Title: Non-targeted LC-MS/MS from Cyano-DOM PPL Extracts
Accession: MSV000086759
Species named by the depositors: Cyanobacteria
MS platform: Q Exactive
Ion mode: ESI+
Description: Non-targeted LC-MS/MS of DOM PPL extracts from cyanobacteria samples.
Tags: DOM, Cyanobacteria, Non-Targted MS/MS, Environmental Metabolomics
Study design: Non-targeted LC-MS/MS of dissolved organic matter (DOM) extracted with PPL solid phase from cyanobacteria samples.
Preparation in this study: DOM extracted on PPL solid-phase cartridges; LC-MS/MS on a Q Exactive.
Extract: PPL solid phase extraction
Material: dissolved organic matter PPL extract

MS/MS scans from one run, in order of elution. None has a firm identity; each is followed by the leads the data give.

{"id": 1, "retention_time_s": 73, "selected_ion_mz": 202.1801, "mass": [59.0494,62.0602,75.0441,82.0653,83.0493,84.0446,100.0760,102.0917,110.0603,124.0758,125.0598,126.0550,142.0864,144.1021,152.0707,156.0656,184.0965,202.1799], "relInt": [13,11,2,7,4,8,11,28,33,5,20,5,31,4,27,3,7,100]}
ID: Tentative composition C11H24NO2+.

{"id": 2, "retention_time_s": 76, "selected_ion_mz": 240.1809, "mass": [70.0652,89.0599,103.0393,107.0705,133.0858,151.0966,177.1119,195.1226,199.1489], "relInt": [4,43,4,4,21,5,6,100,7], "label": ["","C4H9O2+","C4H7O3+","C4H11O3+","","C6H15O4+ (loss of C4H11NO)","C8H17O4+ (loss of C2H9NO)","C8H19O5+ (loss of C2H7N)",""]}
ID: Likely 3,6,9,12-Tetraoxatetradecan-1-ol, CCOCCOCCOCCOCCO (C10H22O5, [M+NH4]+). Class: Organooxygen compounds. (p = 0.71).
Candidates for C10H22O5 [M+NH4]+, with the chance of each: 3,6,9,12-Tetraoxatetradecan-1-ol, CCOCCOCCOCCOCCO: 0.71 | not listed: 0.29

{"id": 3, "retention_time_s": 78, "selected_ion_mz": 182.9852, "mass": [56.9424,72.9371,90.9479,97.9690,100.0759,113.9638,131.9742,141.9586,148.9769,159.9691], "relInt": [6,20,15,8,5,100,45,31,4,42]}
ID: Reads as inorganic or metal-containing ion. (p = 0.80)

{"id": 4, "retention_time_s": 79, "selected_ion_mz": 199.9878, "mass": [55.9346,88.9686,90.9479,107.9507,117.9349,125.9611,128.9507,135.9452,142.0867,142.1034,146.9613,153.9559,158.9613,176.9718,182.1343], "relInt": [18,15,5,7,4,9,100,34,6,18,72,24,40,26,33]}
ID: Reads as inorganic or metal-containing ion. (p = 0.80)

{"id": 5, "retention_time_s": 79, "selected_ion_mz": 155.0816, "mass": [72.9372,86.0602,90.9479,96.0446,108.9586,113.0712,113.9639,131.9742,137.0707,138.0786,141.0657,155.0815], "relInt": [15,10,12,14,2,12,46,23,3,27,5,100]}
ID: C7H11N2O2+; most likely C7H10N2O2 as [M+H]+. No structure assigned.

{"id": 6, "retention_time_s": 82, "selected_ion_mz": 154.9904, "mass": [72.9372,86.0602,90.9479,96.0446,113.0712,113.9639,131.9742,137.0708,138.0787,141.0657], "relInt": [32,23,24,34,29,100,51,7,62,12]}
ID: Reads as iron adduct ion (FeC4H7N2O+). (p = 0.87)

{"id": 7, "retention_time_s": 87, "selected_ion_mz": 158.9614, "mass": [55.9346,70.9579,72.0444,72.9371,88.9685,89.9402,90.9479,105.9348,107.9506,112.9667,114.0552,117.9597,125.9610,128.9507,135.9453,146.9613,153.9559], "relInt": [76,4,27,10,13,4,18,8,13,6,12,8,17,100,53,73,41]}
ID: Reads as inorganic or metal-containing ion. (p = 0.80)

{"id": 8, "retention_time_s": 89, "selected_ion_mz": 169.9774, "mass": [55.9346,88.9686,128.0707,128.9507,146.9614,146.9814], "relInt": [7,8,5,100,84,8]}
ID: Reads as inorganic or metal-containing ion. (p = 0.80)

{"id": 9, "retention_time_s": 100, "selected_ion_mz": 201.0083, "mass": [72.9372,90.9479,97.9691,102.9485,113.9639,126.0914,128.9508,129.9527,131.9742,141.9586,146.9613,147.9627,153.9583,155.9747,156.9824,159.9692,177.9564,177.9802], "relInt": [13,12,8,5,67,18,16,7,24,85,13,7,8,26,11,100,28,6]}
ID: Reads as inorganic or metal-containing ion. (p = 0.80)

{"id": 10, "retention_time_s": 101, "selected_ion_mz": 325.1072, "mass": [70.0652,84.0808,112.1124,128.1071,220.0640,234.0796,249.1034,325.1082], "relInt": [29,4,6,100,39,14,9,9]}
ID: By mass alone: 128.1071 C7H14NO+, 112.1124 C7H14N+, 70.0652 C4H8N+. Often a marker: 70.0652 (proline immonium); isomers are possible. Formula candidates: C11H21N2O7S+ (score 0.35, explains 93%).

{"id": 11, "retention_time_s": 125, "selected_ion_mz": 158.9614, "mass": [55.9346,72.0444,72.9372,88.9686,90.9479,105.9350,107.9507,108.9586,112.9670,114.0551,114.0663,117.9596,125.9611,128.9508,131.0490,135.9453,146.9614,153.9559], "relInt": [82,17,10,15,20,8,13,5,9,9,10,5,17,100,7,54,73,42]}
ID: Reads as inorganic or metal-containing ion. (p = 0.80)

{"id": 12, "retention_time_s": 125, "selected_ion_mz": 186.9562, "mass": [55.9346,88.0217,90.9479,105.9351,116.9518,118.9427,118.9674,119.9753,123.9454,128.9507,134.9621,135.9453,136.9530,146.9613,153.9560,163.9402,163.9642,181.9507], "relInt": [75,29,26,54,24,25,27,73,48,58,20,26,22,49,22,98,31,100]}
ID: Reads as inorganic or metal-containing ion. (p = 0.80)

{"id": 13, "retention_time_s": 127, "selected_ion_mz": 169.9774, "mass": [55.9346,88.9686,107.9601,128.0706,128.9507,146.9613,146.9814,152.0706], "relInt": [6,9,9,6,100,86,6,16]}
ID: Reads as inorganic or metal-containing ion. (p = 0.80)

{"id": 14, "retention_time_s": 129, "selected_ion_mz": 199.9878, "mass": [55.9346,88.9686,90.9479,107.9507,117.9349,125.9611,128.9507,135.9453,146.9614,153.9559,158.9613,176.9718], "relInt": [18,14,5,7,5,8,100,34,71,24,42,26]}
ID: Reads as inorganic or metal-containing ion. (p = 0.80)

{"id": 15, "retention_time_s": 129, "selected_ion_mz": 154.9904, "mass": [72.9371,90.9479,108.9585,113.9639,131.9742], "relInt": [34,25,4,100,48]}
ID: Reads as inorganic or metal-containing ion. (p = 0.80)
